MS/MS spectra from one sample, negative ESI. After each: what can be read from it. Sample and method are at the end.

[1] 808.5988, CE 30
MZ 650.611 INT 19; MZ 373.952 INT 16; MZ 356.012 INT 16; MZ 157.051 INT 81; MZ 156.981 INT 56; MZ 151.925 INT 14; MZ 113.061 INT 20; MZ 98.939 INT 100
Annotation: Best ion formula, uncertain: C44H88ClNO7P-. This ion alone may not settle the call. Observed at 1101 s.

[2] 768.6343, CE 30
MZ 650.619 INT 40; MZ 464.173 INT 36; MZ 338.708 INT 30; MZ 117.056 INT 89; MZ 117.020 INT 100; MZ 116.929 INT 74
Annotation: Probably HexCer 39:1;O2, C45H87NO8, as [M-H]-. A better scan would help confirm this. Confidence 0.80. The spectrum may be mixed. Observed at 1101 s.
Peak formulas, by exact mass: 117.020 C4H5O4- | 117.056 C5H9O3-

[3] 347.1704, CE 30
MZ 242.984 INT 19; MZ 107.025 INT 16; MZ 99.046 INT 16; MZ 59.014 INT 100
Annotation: Best ion formula, uncertain: C16H27O8-. Confidence 0.85. Observed at 1101 s.
Peak formulas, by exact mass: 59.014 C2H3O2- | 99.046 C5H7O2-

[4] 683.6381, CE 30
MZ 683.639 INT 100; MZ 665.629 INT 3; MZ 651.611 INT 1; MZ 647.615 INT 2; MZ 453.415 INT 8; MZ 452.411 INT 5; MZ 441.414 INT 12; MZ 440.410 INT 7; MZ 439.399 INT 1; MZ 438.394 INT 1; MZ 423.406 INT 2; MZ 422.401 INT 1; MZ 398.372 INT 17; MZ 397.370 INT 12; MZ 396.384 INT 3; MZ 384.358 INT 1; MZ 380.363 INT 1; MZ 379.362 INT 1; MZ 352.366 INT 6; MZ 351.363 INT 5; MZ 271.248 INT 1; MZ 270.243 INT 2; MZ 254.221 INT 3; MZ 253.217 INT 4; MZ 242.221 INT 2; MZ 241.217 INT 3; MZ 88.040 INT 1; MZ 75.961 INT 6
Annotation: Ion formula C42H84NO5-; adduct and structure open. The selected precursor is its M+1 isotope peak. Observed at 1102 s.

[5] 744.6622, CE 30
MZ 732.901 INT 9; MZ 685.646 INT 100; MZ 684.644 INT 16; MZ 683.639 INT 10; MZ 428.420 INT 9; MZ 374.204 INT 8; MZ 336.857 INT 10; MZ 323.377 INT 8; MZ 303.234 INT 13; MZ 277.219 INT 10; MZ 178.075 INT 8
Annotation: Best ion formula, uncertain: C44H88NO7-. The selected precursor is its M+2 isotope peak. Observed at 1102 s.

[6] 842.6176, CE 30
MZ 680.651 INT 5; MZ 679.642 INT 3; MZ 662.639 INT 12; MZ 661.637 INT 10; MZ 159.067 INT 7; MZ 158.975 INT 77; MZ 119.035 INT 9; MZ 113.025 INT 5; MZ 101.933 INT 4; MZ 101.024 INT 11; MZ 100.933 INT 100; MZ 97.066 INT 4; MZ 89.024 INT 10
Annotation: Formula: undetermined. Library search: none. Observed at 1102 s.

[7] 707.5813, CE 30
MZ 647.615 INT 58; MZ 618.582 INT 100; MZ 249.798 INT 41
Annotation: Best ion formula, uncertain: C43H79O7-. A better scan would help confirm this. Observed at 1102 s.

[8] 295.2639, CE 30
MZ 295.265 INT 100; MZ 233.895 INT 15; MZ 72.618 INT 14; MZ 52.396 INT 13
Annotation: Best ion formula, uncertain: C19H35O2-. May be an in-source fragment. The spectrum may be mixed. Observed at 1102 s.

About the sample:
Acquired on: Thermo Orbitrap ID-X Tribrid
Run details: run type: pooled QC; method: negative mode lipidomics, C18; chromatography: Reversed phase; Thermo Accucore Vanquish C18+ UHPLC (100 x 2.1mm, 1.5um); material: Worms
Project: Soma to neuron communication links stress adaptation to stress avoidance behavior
